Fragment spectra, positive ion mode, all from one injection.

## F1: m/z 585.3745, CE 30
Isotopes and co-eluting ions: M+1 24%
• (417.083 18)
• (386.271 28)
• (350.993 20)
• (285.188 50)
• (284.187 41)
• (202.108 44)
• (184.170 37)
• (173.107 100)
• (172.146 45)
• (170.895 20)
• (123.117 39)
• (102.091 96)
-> Small ions: 173.107 C11H13N2+, 123.117 C9H15+, 102.091 C5H12NO+. It comes off at 49 s.

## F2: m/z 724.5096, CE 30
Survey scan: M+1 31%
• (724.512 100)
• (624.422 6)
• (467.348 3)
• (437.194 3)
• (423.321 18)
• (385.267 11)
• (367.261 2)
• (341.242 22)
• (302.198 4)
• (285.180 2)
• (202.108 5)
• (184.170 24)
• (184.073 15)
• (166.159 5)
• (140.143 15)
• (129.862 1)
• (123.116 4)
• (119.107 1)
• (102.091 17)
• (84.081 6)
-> Small ions: 140.143 C9H18N+, 123.116 C9H15+, 102.091 C5H12NO+, 84.081 C5H10N+. Possible markers: 84.081 (lysine or pipecolate immonium). It comes off at 49 s.

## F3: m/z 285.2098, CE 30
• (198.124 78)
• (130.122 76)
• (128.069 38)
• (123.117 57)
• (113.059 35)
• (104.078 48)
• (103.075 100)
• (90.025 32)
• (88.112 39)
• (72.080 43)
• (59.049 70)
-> Tentative composition C12H30NO6+. What was isolated is the M+1 isotope of that ion. Estimated probability 0.90. The spectrum may be mixed. It comes off at 49 s.

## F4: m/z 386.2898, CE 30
• (386.290 100) <precursor>
• (331.128 5)
• (220.119 6)
• (217.126 6)
• (216.122 4) <C10H18NO4+>
• (210.222 5) <C14H28N+>
• (180.102 31) <C10H14NO2+>
• (120.080 16) <C8H10N+>
• (105.070 3) <C8H9+>
• (102.128 4) <C6H16N+>
• (88.112 6) <C5H14N+>
• (85.010 3)
-> Tentative composition C21H40NO5+. Estimated probability 0.54. It comes off at 49 s.

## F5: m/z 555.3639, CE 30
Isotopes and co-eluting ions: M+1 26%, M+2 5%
• (555.362 100) <precursor>
• (424.324 4)
• (423.322 44) <C24H43N2O4+>
• (416.228 6)
• (342.245 2)
• (341.244 17) <C18H33N2O4+>
• (301.209 1)
• (299.203 4)
• (298.201 72) <C16H28NO4+>
• (258.170 2)
• (242.138 3) <C12H20NO4+>
• (225.112 4) <C12H17O4+>
• (217.127 2)
• (216.123 32) <C10H18NO4+>
• (216.098 2)
• (202.107 3) <C9H16NO4+>
• (184.168 1)
• (166.159 22) <C11H20N+>
• (141.102 2)
• (140.143 29) <C9H18N+>
• (133.049 2)
• (123.117 20) <C9H15+>
• (119.085 2)
• (84.081 20) <C5H10N+>
• (81.069 2)
-> C29H51N2O8+; most likely C29H50N2O8 as [M+H]+. No structure assigned. This scan alone may not settle the call. Estimated probability 0.83. It comes off at 50 s.

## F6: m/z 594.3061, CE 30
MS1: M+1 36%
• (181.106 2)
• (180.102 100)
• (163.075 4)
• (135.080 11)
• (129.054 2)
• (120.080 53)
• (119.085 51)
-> Small ions: 135.080 C9H11O+, 120.080 C8H10N+, 119.085 C9H11+. Possible markers: 120.080 (phenylalanine immonium). It comes off at 50 s.

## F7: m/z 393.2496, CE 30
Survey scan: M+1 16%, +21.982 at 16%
• (393.250 74) <precursor>
• (376.259 44)
• (294.166 3)
• (293.161 79) <C14H21N4O3+>
• (293.118 2)
• (253.129 25) <C11H17N4O3+>
• (237.106 2)
• (236.103 100) <C11H14N3O3+>
• (184.170 6) <C11H22NO+>
• (156.041 4)
• (123.116 3)
• (85.065 4)
-> C20H33N4O4+; most likely C20H32N4O4 as [M+H]+. No structure assigned. Estimated probability 0.88. It comes off at 50 s.

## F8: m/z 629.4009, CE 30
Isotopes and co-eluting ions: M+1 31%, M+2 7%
• (629.402 100) <precursor>
• (529.314 6) <C31H45O7+>
• (467.349 3)
• (446.240 6)
• (385.270 19)
• (328.211 24) <C17H30NO5+>
• (324.218 2)
• (302.196 8) <C15H28NO5+>
• (285.181 3) <C14H25N2O4+>
• (246.133 42) <C11H20NO5+>
• (216.171 4)
• (202.108 7) <C9H16NO4+>
• (184.169 28) <C11H22NO+>
• (180.951 2)
• (166.159 4) <C11H20N+>
• (128.107 4) <C7H14NO+>
• (123.117 12) <C9H15+>
• (102.091 43) <C5H12NO+>
• (101.130 2)
• (84.081 5) <C5H10N+>
• (69.934 6)
-> Tentative composition C32H57N2O10+. Estimated probability 0.60. It comes off at 50 s.
Chance of each structure for C32H56N2O10 [M+H]+: CC1(C)CC(OC(=O)CCC(=O)OCCOC(=O)CCC(=O)OC2CC(C)(C)N(CCO)C(C)(C)C2)CC(C)(C)N1CCO (in silico): 0.14 | something else: 0.86

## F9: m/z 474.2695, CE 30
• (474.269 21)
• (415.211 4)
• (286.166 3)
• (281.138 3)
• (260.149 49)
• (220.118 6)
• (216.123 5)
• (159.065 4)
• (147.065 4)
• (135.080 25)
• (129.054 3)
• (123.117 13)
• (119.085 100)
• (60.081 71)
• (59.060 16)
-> Small ions: 135.080 C9H11O+, 123.117 C9H15+, 119.085 C9H11+, 60.081 C3H10N+, 59.060 C2H7N2+. The spectrum may be mixed. It comes off at 50 s.

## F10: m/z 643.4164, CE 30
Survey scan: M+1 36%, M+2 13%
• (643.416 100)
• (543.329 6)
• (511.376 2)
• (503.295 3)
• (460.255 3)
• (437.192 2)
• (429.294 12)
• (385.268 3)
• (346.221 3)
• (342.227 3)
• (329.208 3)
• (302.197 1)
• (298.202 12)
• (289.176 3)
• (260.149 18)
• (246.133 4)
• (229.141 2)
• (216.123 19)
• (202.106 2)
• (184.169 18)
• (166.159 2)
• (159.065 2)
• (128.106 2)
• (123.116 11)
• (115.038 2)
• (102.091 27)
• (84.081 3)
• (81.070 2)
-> Small ions: 166.159 C11H20N+, 128.106 C7H14NO+, 123.116 C9H15+, 115.038 C5H7O3+, 102.091 C5H12NO+, 84.081 C5H10N+, 81.070 C6H9+. It comes off at 50 s.

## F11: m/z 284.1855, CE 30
• (284.188 50) <precursor>
• (266.247 17)
• (266.211 25)
• (173.153 12) <C10H21O2+>
• (162.076 12) <C6H12NO4+>
• (147.102 29) <C7H15O3+>
• (128.071 18) <C6H10NO2+>
• (123.117 38) <C9H15+>
• (103.075 100) <C5H11O2+>
• (84.080 12) <C5H10N+>
• (59.049 53) <C3H7O+>
-> Tentative composition C15H26NO4+. Estimated probability 0.70. The spectrum may be mixed. It comes off at 50 s.

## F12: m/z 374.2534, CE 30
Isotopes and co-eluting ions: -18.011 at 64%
• (232.118 100) <C10H18NO5+>
• (199.826 27)
• (160.097 27) <C7H14NO3+>
• (88.112 41) <C5H14N+>
• (86.986 27)
• (60.081 22) <C3H10N+>
-> Tentative composition C19H36NO6+. This scan alone may not settle the call. Estimated probability 0.71. It comes off at 51 s.
Chance of each structure for C19H35NO6 [M+H]+: Dodecanedioylcarnitine, C[N+](C)(C)C(CCC(=O)[O-])OC(=O)CCCCCCCCCCC(=O)O: 0.11 | something else: 0.89

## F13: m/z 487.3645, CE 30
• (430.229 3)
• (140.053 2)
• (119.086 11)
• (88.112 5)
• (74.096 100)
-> Tentative composition C26H49N2O6+. What was isolated is the M+2 isotope of that ion. Estimated probability 0.53. It comes off at 51 s.

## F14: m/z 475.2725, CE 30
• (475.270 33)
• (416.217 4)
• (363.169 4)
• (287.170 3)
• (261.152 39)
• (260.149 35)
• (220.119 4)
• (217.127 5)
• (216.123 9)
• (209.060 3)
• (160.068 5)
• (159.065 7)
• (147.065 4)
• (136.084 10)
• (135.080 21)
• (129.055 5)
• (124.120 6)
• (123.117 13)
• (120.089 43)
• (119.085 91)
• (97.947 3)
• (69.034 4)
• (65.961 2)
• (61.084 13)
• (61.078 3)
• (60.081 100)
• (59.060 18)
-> Small ions: 135.080 C9H11O+, 123.117 C9H15+, 119.085 C9H11+, 60.081 C3H10N+, 59.060 C2H7N2+. The spectrum may be mixed. It comes off at 51 s.

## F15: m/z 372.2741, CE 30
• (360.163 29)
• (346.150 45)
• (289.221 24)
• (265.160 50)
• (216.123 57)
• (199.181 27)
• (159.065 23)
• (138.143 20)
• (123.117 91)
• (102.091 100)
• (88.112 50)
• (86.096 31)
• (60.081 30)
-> Small ions: 159.065 C7H11O4+, 123.117 C9H15+, 102.091 C5H12NO+, 88.112 C5H14N+, 86.096 C5H12N+, 60.081 C3H10N+. Possible markers: 86.096 (leucine or isoleucine immonium). The spectrum may be mixed. It comes off at 51 s.

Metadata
Acquired on: Thermo Orbitrap ID-X Tribrid
Sample: run type: pooled QC; method: positive mode lipidomics, C18; chromatography: Reversed phase; Thermo Accucore Vanquish C18+ UHPLC (100 x 2.1mm, 1.5um); material: Worms
Data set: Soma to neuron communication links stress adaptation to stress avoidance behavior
